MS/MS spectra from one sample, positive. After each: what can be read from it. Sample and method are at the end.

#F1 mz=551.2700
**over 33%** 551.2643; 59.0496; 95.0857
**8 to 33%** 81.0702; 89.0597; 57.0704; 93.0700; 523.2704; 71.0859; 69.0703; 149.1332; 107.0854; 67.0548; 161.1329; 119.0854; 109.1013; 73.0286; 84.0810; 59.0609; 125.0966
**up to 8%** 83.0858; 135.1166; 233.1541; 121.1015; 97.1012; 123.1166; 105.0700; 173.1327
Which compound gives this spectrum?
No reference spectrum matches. Formula: undetermined. Fragments with one fitting formula: 95.0857 C7H11+, 81.0702 C6H9+, 59.0496 C3H7O+. RT = 5.5 min

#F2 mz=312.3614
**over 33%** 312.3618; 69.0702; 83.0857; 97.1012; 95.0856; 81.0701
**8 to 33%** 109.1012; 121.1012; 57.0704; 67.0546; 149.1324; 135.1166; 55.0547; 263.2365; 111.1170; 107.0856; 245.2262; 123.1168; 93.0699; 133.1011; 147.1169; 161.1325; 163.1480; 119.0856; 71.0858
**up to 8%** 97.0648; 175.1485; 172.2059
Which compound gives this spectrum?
Best ion formula, uncertain: C21H46N+. A better scan would help confirm this. RT = 5.5 min

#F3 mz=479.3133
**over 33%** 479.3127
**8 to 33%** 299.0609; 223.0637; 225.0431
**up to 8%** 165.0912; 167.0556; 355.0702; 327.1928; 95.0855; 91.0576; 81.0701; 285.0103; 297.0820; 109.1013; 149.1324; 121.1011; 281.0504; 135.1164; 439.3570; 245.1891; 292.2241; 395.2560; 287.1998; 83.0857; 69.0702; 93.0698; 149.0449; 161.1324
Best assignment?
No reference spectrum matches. Formula: undetermined. Fragments with one fitting formula: 109.1013 C8H13+, 95.0855 C7H11+, 81.0701 C6H9+. RT = 5.5 min

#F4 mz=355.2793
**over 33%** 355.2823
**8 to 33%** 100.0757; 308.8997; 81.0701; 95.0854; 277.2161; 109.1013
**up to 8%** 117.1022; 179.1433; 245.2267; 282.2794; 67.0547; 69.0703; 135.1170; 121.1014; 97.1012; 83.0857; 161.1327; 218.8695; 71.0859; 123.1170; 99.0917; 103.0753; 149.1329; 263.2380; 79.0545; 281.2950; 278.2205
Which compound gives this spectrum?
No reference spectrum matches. Formula: undetermined. Fragments with one fitting formula: 109.1013 C8H13+, 95.0854 C7H11+, 81.0701 C6H9+. RT = 5.5 min

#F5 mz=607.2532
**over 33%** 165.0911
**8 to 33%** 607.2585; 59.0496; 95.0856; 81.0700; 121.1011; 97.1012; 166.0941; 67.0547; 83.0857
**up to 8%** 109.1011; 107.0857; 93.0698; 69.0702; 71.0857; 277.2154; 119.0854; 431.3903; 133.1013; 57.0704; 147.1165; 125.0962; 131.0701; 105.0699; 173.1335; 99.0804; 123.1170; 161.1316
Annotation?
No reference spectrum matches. Formula candidates: C34H39O10+ 0.25. Fragments with one fitting formula: 95.0856 C7H11+, 81.0700 C6H9+, 59.0496 C3H7O+. RT = 5.5 min

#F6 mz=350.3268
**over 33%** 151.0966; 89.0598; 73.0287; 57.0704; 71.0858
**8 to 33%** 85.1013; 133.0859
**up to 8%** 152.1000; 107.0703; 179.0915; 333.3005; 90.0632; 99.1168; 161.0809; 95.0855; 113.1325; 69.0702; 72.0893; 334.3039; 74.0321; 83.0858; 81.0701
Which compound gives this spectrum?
Tentatively 2-[2-(2-tridecoxyethoxy)ethoxy]ethanol, CCCCCCCCCCCCCOCCOCCOCCO or a related isomer (C19H40O4, [M+NH4]+). Class: Organooxygen compounds. RT = 5.5 min.
Possible structures for C19H40O4 [M+NH4]+ (probability): 2-[2-(2-tridecoxyethoxy)ethoxy]ethanol, CCCCCCCCCCCCCOCCOCCOCCO: 58%; 2-[2-[2-(11-methyldodecoxy)ethoxy]ethoxy]ethanol, CC(C)CCCCCCCCCCOCCOCCOCCO: 7%; none of these: 35%

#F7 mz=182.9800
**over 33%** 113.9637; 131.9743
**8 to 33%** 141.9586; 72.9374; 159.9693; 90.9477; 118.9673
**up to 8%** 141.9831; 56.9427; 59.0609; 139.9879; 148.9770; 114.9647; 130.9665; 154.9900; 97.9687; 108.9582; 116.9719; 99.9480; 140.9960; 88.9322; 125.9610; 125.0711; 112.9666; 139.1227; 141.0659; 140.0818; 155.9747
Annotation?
Likely inorganic or metal-containing ion. RT = 5.6 min

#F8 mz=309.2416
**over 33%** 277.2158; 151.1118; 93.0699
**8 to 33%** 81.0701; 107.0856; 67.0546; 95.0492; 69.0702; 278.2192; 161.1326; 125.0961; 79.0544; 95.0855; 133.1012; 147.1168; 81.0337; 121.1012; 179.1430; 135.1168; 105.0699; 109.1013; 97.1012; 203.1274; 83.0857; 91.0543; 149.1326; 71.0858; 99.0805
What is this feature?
Probably FA 18:3;O methyl ester, C19H32O3, as [M+H]+. RT = 5.6 min

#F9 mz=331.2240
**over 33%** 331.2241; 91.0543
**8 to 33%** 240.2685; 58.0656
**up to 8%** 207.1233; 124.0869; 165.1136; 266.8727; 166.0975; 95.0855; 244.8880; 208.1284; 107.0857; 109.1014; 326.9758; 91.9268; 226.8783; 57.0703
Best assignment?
A weak lead: FA 18:3;O methyl ester, C19H32O3, [M+Na]+. This ion alone may not settle the call. RT = 5.6 min

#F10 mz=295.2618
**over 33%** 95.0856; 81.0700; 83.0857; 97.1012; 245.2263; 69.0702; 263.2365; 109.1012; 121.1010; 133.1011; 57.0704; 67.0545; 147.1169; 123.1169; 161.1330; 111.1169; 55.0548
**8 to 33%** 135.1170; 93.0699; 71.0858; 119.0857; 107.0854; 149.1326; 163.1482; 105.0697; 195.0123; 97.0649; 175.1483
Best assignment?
A weak lead: FA 18:1;O methyl ester, C19H36O3, [M+H-H2O]+. RT = 5.6 min

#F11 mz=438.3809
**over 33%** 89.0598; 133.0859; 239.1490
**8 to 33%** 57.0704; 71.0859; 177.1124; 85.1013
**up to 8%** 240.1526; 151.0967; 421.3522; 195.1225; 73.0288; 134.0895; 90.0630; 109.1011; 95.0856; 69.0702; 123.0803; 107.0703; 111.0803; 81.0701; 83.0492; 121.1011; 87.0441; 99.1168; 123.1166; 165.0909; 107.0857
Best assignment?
Likely formula C23H48O6 ([M+NH4]+, ion C23H52NO6+). Class: Organooxygen compounds. RT = 5.6 min.
Possible structures for C23H48O6 [M+NH4]+ (probability): 2-[2-[2-[2-(2-tridecoxyethoxy)ethoxy]ethoxy]ethoxy]ethanol, CCCCCCCCCCCCCOCCOCCOCCOCCOCCO: 13%; CCCCCCCCCCCC(C)OCCOCCOCCOCCOCCO (in silico): 8%; CCCCCCCC(CCCCC)OCCOCCOCCOCCOCCO: 3%; none of these: 76%

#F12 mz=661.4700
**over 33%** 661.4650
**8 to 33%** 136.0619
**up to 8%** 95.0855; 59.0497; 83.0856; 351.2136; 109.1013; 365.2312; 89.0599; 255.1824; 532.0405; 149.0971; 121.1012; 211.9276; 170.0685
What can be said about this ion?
Best ion formula, uncertain: C37H66NaO8+. This ion alone may not settle the call. RT = 5.6 min

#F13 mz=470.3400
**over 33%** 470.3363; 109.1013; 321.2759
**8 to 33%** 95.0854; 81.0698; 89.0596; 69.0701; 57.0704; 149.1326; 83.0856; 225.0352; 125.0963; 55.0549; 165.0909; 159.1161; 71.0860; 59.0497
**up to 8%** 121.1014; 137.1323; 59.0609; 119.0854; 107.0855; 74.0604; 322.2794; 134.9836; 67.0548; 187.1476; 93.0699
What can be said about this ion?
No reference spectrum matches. Formula: undetermined. Fragments with one fitting formula: 109.1013 C8H13+, 95.0854 C7H11+, 81.0698 C6H9+. RT = 5.6 min

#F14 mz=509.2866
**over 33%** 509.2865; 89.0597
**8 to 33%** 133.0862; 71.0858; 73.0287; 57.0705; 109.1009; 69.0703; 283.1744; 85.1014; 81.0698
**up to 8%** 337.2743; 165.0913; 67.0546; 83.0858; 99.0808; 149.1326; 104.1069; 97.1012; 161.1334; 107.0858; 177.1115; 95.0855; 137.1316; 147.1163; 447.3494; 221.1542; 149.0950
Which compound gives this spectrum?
Likely formula C29H42O6 ([M+Na]+, ion C29H42NaO6+). This ion alone may not settle the call. RT = 5.6 min

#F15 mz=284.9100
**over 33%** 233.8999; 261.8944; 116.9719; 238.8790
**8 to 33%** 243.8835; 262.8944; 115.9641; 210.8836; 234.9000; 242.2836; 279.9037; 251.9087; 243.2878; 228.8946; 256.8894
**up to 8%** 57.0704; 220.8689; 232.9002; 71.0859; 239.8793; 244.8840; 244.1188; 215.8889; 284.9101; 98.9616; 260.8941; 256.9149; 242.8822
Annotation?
Likely inorganic or metal-containing ion. RT = 5.6 min

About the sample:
Sample origin: Mus musculus
Acquired on: Q Exactive
Preparation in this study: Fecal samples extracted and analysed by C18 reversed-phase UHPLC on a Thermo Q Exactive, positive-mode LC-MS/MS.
Latitude and longitude as deposited: 42.06 N, 87.67 W
Time: day 4 of sleep disruption
Material: feces
Method: C18 RP UHPLC, Q Exactive, positive mode
Medium: regular chow diet
Treatment: sleep disruption
Strain: C57BL/6N
Data set: ONR MouseStudy
MassIVE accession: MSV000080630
